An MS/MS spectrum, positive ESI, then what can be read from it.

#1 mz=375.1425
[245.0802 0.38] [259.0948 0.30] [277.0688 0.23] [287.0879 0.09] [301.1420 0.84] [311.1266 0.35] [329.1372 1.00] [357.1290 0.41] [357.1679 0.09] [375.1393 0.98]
Precursor loses CH2O2 to 329.1372, CH2O2 + H2O to 311.1266, C2H2O3 to 301.1420. Elutes at 398 s.

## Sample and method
Source given for the study: environmental samples
MS platform: Q Exactive
Preparation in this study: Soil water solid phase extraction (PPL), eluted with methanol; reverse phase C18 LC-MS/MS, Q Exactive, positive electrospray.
Extract: solid phase extraction (PPL), methanol
Method: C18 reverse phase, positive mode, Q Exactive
Material: soil dissolved organic matter
Setting: Amazon rain-forest soil
Title: Soil DOM
Accession: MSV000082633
